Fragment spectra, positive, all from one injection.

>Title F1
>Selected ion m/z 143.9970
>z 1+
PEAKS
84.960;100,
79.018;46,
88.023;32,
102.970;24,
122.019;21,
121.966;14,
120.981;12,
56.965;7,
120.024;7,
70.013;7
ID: Likely inorganic or metal-containing ion. A better scan would help confirm this. RT = 151 s

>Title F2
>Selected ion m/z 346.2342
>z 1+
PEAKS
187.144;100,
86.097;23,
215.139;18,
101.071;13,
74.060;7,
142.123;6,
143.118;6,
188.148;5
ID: [M+H]+ of C16H31N3O5; a weak lead is Thr-Leu-Ile, CCC(C)C(NC(=O)C(CC(C)C)NC(=O)C(N)C(C)O)C(=O)O or something close to it. Class: Polypeptides. RT = 154 s.
Fragment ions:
74.060 C3H8NO+
86.097 C5H12N+
101.071 C4H9N2O+
142.123 C8H16NO+
143.118 C7H15N2O+
187.144 C9H19N2O2+
215.139 C10H19N2O3+
Ranked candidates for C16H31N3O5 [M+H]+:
Thr-Ile-Ile, CCC(C)C(NC(=O)C(NC(=O)C(N)C(C)O)C(C)CC)C(=O)O 13%
Thr-Ile-Leu, CCC(C)C(NC(=O)C(N)C(C)O)C(=O)NC(CC(C)C)C(=O)O 7%
Thr-Leu-Ile, CCC(C)C(NC(=O)C(CC(C)C)NC(=O)C(N)C(C)O)C(=O)O 5%
other 75%

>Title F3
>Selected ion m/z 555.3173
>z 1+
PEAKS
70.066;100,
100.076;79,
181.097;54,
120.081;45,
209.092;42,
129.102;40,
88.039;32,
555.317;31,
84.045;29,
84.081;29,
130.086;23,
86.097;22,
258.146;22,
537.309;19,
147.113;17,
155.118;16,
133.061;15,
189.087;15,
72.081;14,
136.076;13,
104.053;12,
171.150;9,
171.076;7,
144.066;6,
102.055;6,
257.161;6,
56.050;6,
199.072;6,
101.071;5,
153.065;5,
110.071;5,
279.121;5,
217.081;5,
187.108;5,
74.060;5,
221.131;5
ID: Tentative composition C30H43N4O6+. RT = 147 s.
Fragment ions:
56.050 C3H6N+
70.066 C4H8N+
72.081 C4H10N+
74.060 C3H8NO+
84.045 C4H6NO+
84.081 C5H10N+
86.097 C5H12N+
88.039 C3H6NO2+
100.076 C5H10NO+
101.071 C4H9N2O+
102.055 C4H8NO2+
110.071 C5H8N3+
120.081 C8H10N+
129.102 C6H13N2O+
130.086 C6H12NO2+
133.061 C4H9N2O3+
136.076 C8H10NO+
144.066 C6H10NO3+
147.113 C6H15N2O2+
153.065 C7H9N2O2+
155.118 C8H15N2O+
171.076 C7H11N2O3+
171.150 C9H19N2O+
181.097 C9H13N2O2+
187.108 C8H15N2O3+
189.087 C7H13N2O4+
199.072 C8H11N2O4+
209.092 C10H13N2O3+
217.081 C8H13N2O5+
257.161 C11H21N4O3+
258.146 C11H20N3O4+
537.309 C30H41N4O5+ (loss of H2O)
555.317 precursor

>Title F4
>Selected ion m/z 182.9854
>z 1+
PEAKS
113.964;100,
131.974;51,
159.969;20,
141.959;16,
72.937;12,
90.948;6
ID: Likely inorganic or metal-containing ion. RT = 152 s

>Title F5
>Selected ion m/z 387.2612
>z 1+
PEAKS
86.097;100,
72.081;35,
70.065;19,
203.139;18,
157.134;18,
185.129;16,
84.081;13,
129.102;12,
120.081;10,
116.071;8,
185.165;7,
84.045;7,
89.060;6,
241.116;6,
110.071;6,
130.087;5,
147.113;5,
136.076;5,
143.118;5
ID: Likely formula C18H34N4O5 ([M+H]+, ion C18H35N4O5+). RT = 152 s.
Fragment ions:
70.065 C4H8N+
72.081 C4H10N+
84.045 C4H6NO+
84.081 C5H10N+
86.097 C5H12N+
110.071 C5H8N3+
116.071 C5H10NO2+
120.081 C8H10N+
129.102 C6H13N2O+
130.087 C6H12NO2+
136.076 C8H10NO+
143.118 C7H15N2O+
147.113 C6H15N2O2+
157.134 C8H17N2O+
185.129 C9H17N2O2+
185.165 C10H21N2O+
203.139 C9H19N2O3+
Ranked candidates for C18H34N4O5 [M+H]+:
CCC(C)C(N)C(=O)NC(C)C(=O)NC(C)C(=O)NC(C(=O)O)C(C)CC 9%
CCC(C)C(NC(=O)C(NC(=O)C(C)NC(=O)C(C)N)C(C)CC)C(=O)O 6%
CCC(C)C(NC(=O)C(C)NC(=O)C(C)NC(=O)C(N)CC(C)C)C(=O)O (in silico) 3%
other 82%

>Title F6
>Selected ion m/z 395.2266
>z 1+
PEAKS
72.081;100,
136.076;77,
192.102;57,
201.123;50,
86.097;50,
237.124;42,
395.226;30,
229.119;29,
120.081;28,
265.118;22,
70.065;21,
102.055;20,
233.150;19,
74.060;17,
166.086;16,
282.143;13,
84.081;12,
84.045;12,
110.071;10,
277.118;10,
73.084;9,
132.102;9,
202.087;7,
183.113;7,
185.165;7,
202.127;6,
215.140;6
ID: [M+Na]+ of C17H32N4O5; a weak lead is Gln-Leu-Ile, CCC(C)C(NC(=O)C(CC(C)C)NC(=O)C(N)CCC(N)=O)C(=O)O or something close to it. This ion alone may not settle the call. RT = 152 s.
Fragment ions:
70.065 C4H8N+
72.081 C4H10N+
74.060 C3H8NO+
84.045 C4H6NO+
84.081 C5H10N+
86.097 C5H12N+
102.055 C4H8NO2+
110.071 C5H8N3+
120.081 C8H10N+
132.102 C6H14NO2+
136.076 C8H10NO+
166.086 C9H12NO2+
183.113 C9H15N2O2+
185.165 C10H21N2O+
192.102 C11H14NO2+
201.123 C9H17N2O3+
202.087 C12H12NO2+
229.119 C10H17N2O4+
233.150 C10H21N2O4+
237.124 C12H17N2O3+
282.143 C11H21N3NaO4+
395.226 precursor

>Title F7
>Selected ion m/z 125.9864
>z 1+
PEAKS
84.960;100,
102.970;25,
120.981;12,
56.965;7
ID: Likely calcium adduct ion: CaC3H4NO2+. RT = 151 s

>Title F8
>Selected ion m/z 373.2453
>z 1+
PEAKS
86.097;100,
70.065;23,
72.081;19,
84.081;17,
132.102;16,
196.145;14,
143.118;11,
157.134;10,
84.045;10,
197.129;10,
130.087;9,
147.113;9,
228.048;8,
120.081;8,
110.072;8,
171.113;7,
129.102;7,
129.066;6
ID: [M+H]+ of C17H32N4O5; a weak lead is Gln-Leu-Ile, CCC(C)C(NC(=O)C(CC(C)C)NC(=O)C(N)CCC(N)=O)C(=O)O or something close to it. RT = 147 s.
Fragment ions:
70.065 C4H8N+
72.081 C4H10N+
84.045 C4H6NO+
84.081 C5H10N+
86.097 C5H12N+
110.072 C5H8N3+
120.081 C8H10N+
129.066 C5H9N2O2+
129.102 C6H13N2O+
130.087 C6H12NO2+
132.102 C6H14NO2+
143.118 C7H15N2O+
147.113 C6H15N2O2+
157.134 C8H17N2O+
171.113 C8H15N2O2+
196.145 C10H18N3O+
197.129 C10H17N2O2+
Ranked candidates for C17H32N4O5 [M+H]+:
Gln-Ile-Leu, CCC(C)C(NC(=O)C(N)CCC(N)=O)C(=O)NC(CC(C)C)C(=O)O 8%
Gln-Leu-Ile, CCC(C)C(NC(=O)C(CC(C)C)NC(=O)C(N)CCC(N)=O)C(=O)O 5%
Gln-Leu-Leu, CC(C)CC(NC(=O)C(CC(C)C)NC(=O)C(N)CCC(N)=O)C(=O)O 5%
other 82%
